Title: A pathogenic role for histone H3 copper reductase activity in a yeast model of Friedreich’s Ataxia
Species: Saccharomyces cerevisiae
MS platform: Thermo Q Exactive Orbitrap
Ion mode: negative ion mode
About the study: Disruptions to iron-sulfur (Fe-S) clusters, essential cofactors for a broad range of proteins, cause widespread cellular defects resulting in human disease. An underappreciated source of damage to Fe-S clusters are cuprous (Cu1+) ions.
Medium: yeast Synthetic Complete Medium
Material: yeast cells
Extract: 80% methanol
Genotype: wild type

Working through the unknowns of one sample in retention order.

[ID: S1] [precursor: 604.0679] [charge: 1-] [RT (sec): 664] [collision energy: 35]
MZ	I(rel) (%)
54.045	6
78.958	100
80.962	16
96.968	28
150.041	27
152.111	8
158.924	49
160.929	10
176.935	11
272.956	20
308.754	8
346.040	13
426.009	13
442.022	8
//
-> Best ion formula, uncertain: C16H24N5O16P2-. The call may need more than this one scan. Some main peaks are unassigned, so the spectrum may be mixed.

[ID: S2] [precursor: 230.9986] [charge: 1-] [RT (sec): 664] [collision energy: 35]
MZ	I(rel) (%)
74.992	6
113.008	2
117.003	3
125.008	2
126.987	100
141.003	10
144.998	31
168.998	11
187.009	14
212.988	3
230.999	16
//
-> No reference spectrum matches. Formula candidates: C8H8ClN2O2S- (81% of fragment height). Losses from the precursor: CO2 to 187.009, C3H2O3 to 144.998.

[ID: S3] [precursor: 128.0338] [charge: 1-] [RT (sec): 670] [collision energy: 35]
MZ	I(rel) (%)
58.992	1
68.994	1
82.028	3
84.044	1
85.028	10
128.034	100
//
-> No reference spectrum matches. No confident formula. Losses from the precursor: HNCO to 85.028, CH2O2 to 82.028.

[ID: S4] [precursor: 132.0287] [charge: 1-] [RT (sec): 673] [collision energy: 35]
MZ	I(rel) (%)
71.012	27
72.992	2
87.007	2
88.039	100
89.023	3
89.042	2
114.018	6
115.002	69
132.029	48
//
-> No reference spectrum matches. No confident formula. Losses from the precursor: NH3 to 115.002, CO2 to 88.039.

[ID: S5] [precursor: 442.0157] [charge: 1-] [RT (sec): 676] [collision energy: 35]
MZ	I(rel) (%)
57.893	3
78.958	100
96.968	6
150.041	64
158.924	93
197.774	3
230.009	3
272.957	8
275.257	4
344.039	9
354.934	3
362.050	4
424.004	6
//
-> Likely Guanosine diphosphate, Nc1nc(=O)c2ncn(C3OC(COP(=O)(O)OP(=O)(O)O)C(O)C3O)c2[nH]1 (C10H15N5O11P2, [M-H]-). Some main peaks are unassigned, so the spectrum may be mixed.

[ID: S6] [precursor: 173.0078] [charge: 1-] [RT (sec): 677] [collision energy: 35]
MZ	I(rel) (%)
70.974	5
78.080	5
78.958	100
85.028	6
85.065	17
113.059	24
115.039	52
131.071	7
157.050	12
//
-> Best ion formula, uncertain: C6H5O6-. This ion alone may not settle the call. Some main peaks are unassigned, so the spectrum may be mixed.

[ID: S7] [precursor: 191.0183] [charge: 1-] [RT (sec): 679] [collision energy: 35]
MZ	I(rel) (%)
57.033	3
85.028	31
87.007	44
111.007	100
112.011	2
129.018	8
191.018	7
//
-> Best ion formula, uncertain: C6H7O7-. The call may need more than this one scan.

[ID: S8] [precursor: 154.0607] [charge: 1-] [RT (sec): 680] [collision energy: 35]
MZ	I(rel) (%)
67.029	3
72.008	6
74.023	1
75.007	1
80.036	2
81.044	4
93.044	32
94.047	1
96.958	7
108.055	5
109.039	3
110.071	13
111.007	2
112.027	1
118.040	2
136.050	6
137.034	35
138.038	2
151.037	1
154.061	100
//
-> Best ion formula, uncertain: C6H8N3O2-. A better scan would help confirm this.
